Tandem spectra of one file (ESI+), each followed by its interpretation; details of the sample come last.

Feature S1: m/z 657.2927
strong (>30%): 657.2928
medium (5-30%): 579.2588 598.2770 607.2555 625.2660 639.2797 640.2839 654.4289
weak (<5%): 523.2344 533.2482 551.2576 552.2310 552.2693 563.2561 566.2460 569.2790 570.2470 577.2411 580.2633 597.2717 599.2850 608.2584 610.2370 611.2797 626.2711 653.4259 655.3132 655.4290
Assigned ions: 639.2797 C36H39N4O7+, 625.2660 C35H37N4O7+, 607.2555 C35H35N4O6+. Likely formula C36H40N4O8 ([M+H]+, ion C36H41N4O8+). RT = 3.7 min

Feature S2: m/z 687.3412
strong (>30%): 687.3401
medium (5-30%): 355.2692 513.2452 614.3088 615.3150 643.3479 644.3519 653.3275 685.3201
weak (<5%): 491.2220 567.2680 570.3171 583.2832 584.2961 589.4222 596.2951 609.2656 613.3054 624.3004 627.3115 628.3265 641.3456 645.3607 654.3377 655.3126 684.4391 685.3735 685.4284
Ion formula probably C38H47N4O8+. This scan alone may not settle the call. RT = 3.7 min

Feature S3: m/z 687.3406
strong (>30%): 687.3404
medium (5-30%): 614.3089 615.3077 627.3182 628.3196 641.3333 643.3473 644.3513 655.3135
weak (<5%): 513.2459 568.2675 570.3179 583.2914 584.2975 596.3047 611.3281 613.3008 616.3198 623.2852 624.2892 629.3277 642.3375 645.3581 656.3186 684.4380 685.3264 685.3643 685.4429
Fragment formulas: 655.3135 C37H43N4O7+, 643.3473 C37H47N4O6+, 627.3182 C36H43N4O6+, 615.3077 C36H43N2O7+. Likely formula C38H46N4O8 ([M+H]+, ion C38H47N4O8+). RT = 3.6 min

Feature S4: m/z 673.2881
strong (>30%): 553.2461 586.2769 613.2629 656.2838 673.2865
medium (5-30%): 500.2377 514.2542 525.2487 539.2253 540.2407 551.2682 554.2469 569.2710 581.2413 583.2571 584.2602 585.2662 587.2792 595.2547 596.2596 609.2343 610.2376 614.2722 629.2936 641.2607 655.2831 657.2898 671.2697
Neutral losses: CH4O to 641.2607. RT = 3.8 min

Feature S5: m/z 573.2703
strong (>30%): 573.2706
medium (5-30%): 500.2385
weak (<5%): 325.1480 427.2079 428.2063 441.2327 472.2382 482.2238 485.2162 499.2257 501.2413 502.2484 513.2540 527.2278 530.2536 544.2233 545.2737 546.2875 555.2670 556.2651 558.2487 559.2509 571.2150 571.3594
Neutral losses: CO to 545.2737, C2H6O to 527.2278. RT = 2.0 min

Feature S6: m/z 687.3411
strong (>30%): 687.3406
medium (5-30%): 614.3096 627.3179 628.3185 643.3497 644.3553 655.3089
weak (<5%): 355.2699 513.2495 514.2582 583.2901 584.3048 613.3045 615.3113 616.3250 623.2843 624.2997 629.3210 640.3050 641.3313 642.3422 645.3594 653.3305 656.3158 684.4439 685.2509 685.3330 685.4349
Fragment formulas: 643.3497 C37H47N4O6+, 641.3313 C37H45N4O6+, 627.3179 C36H43N4O6+, 623.2843 C36H39N4O6+, 583.2901 C34H39N4O5+, 514.2582 C32H36NO5+. Likely formula C38H46N4O8 ([M+H]+, ion C38H47N4O8+). RT = 3.6 min

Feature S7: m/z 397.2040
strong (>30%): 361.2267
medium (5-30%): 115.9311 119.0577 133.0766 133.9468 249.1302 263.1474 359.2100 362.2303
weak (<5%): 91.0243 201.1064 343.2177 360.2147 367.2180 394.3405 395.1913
Neutral losses: HCl to 361.2267. By mass alone: 133.0766 C8H9N2+. RT = 3.0 min

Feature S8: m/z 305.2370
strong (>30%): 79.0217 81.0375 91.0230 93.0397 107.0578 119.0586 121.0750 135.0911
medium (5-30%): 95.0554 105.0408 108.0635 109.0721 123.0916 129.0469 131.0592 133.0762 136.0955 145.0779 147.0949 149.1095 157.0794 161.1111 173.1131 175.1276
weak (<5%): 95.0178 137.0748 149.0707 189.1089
Unassigned. RT = 3.8 min

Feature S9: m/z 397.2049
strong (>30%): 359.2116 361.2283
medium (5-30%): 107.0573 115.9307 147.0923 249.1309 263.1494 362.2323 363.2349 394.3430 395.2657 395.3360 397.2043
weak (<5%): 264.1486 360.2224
Neutral losses: HCl to 361.2283. By mass alone: 147.0923 C9H11N2+. RT = 2.9 min

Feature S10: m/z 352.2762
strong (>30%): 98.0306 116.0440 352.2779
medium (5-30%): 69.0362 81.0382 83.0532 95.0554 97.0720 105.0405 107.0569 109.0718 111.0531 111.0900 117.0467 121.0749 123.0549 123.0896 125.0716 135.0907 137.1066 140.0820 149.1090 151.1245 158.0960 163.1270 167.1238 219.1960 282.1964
By mass alone: 158.0960 C11H12N+, 140.0820 C6H10N3O+. RT = 3.7 min

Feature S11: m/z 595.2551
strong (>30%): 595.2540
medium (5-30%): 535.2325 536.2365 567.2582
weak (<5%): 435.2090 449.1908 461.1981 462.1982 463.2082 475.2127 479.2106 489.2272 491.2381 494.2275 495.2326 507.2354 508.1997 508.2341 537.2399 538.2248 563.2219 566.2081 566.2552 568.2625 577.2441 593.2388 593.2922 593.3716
Neutral losses: CO to 567.2582, C2H4O2 to 535.2325. RT = 3.9 min

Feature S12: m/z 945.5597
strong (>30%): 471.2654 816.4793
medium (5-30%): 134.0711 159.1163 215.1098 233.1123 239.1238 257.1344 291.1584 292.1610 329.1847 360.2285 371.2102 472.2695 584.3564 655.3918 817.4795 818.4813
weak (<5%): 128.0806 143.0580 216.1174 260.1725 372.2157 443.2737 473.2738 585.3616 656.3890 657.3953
By mass alone: 159.1163 C12H15+, 134.0711 C7H8N3+. RT = 2.4 min

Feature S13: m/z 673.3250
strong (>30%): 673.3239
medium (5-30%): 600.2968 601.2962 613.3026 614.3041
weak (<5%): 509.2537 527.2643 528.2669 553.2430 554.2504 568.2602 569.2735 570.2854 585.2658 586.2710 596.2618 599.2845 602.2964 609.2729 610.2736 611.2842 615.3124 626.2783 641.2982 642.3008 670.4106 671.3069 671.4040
Assigned ions: 641.2982 C36H41N4O7+, 613.3026 C35H41N4O6+, 600.2968 C36H42NO7+, 599.2845 C34H39N4O6+, 554.2504 C29H36N3O8+, 553.2430 C32H33N4O5+. Ion formula probably C37H45N4O8+. RT = 3.7 min

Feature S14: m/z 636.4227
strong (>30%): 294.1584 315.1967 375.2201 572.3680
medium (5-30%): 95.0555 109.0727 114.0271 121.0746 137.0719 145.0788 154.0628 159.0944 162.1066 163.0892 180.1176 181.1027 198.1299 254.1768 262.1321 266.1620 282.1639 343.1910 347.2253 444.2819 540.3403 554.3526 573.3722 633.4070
No confident match or formula. RT = 2.7 min

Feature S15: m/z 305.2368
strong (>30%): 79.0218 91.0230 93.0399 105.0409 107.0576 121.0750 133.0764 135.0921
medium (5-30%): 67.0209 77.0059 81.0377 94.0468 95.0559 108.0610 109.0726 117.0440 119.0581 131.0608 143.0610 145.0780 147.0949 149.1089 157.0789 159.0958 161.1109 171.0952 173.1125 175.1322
Unknown. RT = 3.8 min

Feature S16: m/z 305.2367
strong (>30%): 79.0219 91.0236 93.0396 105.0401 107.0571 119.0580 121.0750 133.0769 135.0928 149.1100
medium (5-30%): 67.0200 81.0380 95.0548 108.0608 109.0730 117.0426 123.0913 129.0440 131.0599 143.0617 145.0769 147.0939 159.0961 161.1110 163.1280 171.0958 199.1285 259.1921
No annotation. RT = 3.8 min

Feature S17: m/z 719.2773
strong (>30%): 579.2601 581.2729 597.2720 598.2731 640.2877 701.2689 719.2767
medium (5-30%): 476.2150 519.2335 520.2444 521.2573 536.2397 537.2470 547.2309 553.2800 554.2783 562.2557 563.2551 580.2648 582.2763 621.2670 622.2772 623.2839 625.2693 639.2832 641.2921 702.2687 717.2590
Ranked ion formulas (unconfirmed): C42H43N2O7S+ (score 0.25, explains 96%). RT = 2.8 min

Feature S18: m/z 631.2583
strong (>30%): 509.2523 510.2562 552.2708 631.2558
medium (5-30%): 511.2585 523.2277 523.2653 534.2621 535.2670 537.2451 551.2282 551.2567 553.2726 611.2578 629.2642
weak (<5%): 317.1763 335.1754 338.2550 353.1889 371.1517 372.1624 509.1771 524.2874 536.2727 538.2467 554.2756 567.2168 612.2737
Ranked ion formulas (unconfirmed): C32H38F3N4O4S+ (score 0.09, explains 93%). RT = 2.3 min

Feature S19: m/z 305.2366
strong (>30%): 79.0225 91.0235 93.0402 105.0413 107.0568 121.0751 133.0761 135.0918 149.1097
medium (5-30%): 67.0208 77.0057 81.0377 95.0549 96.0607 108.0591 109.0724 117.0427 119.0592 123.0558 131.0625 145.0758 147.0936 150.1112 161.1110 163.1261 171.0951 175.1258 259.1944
Not annotated. RT = 3.9 min

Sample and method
Source: Lyngbya semiplena
MS platform: impact HD
Sample metadata: material: cyanobacterial biomass; setting: Panama; extract: dichloromethane-methanol (2:1)
Project: Moorena bouillonii extracts
